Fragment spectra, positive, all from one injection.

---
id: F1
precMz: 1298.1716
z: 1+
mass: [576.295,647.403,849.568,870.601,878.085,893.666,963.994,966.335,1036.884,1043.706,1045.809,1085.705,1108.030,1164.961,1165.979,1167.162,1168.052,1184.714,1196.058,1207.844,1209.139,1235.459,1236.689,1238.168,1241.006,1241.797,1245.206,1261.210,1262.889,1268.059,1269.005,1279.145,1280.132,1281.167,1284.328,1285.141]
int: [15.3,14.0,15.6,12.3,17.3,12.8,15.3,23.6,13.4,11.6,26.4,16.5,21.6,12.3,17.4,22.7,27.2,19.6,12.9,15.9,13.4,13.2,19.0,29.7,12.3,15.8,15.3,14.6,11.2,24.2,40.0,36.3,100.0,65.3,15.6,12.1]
Tentative composition C90H153O4+. This ion alone may not settle the call. Retention 29.1 min.

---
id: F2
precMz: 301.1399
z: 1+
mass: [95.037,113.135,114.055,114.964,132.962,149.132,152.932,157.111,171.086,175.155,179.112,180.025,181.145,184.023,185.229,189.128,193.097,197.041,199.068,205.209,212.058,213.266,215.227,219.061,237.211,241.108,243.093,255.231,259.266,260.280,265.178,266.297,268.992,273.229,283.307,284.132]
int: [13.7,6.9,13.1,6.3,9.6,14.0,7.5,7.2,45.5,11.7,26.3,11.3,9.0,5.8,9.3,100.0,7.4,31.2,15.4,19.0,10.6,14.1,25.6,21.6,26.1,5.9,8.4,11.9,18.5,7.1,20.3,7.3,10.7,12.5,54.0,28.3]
Tentative composition C16H22NaO4+. This scan alone may not settle the call. Retention 29.1 min.

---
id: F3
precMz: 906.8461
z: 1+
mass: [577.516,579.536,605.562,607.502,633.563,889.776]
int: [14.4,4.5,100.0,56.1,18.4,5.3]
The ion is C57H112NO6+. Retention 29.1 min.

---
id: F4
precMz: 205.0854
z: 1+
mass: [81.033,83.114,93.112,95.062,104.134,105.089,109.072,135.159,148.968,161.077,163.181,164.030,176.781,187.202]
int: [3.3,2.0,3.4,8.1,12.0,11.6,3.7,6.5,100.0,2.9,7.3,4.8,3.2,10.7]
Tentative composition C12H13O3+. This scan alone may not settle the call. Much of the strong signal is not assigned to this ion. Retention 29.1 min.

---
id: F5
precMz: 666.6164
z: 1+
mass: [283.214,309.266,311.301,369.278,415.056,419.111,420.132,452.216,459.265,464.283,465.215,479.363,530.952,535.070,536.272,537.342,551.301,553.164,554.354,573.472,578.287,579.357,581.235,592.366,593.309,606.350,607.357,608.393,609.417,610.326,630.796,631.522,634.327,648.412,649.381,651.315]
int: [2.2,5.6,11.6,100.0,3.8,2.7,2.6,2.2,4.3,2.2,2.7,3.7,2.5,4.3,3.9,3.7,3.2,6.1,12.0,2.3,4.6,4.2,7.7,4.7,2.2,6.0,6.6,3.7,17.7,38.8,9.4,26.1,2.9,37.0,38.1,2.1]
Tentative composition C45H80NO2+. This scan alone may not settle the call. Much of the strong signal is not assigned to this ion. Retention 29.2 min.

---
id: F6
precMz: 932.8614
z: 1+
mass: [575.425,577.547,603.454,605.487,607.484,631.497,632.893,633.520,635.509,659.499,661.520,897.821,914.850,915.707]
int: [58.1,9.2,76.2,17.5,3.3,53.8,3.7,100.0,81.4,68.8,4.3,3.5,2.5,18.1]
Tentative composition C59H114NO6+. Much of the strong signal is not assigned to this ion. Retention 29.2 min.

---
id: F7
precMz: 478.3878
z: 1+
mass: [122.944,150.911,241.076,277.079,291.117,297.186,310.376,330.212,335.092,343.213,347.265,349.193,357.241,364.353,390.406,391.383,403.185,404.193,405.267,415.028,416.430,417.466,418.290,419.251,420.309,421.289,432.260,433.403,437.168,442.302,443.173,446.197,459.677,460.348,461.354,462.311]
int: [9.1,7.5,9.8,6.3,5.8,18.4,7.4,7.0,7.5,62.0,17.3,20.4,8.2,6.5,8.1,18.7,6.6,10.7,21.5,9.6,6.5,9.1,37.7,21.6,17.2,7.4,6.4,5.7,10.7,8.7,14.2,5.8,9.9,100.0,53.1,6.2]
Tentative composition C29H52NO4+. Much of the strong signal is not assigned to this ion. Retention 29.2 min.

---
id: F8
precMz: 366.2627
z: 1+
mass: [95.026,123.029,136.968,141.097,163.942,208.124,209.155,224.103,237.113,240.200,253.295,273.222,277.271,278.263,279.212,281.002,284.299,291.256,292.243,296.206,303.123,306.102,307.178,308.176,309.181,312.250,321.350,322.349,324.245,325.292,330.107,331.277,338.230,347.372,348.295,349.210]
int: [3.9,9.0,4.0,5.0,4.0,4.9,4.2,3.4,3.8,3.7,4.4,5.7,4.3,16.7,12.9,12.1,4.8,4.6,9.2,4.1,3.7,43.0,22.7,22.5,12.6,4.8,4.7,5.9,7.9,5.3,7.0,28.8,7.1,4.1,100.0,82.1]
Tentative composition C21H36NO4+. This scan alone may not settle the call. Much of the strong signal is not assigned to this ion. Retention 29.5 min.

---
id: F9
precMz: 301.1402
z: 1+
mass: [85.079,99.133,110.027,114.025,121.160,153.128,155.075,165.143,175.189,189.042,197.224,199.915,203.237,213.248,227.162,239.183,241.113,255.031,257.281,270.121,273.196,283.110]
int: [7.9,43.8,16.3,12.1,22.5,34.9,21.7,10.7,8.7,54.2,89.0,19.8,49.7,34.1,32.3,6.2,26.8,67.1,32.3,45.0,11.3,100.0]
Tentative composition C16H22NaO4+. This scan alone may not settle the call. Retention 29.6 min.

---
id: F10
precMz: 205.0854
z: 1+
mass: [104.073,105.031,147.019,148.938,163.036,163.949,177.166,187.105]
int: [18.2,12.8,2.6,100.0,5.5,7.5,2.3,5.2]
Tentative composition C12H13O3+. This scan alone may not settle the call. Much of the strong signal is not assigned to this ion. Retention 29.6 min.

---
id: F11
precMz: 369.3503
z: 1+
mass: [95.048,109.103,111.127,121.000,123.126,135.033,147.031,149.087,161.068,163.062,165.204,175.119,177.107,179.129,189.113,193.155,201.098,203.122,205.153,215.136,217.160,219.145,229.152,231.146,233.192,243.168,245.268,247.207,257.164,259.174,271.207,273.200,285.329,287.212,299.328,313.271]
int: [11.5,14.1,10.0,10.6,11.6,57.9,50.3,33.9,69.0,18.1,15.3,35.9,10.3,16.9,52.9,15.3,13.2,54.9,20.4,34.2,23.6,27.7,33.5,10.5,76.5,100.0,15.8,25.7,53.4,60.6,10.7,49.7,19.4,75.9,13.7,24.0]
The ion is C27H45+. This scan alone may not settle the call. Much of the strong signal is not assigned to this ion. Retention 29.7 min.

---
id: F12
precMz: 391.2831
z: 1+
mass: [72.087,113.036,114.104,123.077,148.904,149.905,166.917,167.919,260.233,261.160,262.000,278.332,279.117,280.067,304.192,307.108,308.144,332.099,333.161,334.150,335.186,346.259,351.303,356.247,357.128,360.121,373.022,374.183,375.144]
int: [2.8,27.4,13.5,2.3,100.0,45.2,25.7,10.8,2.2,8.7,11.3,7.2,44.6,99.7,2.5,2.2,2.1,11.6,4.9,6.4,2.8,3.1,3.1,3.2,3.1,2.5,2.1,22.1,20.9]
The ion is C24H39O4+. This scan alone may not settle the call. Much of the strong signal is not assigned to this ion. Retention 29.8 min.

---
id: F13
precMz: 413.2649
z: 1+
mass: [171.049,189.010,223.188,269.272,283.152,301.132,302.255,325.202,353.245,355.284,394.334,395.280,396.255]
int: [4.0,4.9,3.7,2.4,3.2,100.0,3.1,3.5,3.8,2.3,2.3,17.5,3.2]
Tentative composition C24H38NaO4+. This scan alone may not settle the call. Retention 29.9 min.

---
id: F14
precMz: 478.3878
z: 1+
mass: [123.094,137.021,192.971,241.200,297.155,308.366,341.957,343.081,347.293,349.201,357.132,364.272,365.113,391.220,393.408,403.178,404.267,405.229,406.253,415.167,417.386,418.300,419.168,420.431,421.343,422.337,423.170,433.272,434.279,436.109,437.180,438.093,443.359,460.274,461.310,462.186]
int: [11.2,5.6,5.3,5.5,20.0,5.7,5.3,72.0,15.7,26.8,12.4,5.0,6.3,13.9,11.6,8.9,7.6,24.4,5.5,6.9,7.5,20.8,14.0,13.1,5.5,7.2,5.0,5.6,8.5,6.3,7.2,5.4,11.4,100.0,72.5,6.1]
Tentative composition C29H52NO4+. This scan alone may not settle the call. Much of the strong signal is not assigned to this ion. Retention 29.9 min.

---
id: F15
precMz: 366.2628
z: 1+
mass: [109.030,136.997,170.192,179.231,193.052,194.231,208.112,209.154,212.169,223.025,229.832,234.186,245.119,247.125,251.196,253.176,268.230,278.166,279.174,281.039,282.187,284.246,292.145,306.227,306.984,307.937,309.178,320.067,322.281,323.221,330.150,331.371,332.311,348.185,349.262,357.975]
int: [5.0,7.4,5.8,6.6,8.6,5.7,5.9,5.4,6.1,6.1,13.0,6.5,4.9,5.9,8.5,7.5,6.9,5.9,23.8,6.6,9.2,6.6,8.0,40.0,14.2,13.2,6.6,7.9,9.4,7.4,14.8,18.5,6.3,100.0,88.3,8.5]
Tentative composition C21H36NO4+. Much of the strong signal is not assigned to this ion. Retention 30.0 min.

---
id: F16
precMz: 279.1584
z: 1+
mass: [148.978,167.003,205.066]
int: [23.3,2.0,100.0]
Tentative composition C16H23O4+. Much of the strong signal is not assigned to this ion. Retention 30.0 min.

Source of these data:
Organism: Homo sapiens
MS platform: LTQ Velos ETD
Preparation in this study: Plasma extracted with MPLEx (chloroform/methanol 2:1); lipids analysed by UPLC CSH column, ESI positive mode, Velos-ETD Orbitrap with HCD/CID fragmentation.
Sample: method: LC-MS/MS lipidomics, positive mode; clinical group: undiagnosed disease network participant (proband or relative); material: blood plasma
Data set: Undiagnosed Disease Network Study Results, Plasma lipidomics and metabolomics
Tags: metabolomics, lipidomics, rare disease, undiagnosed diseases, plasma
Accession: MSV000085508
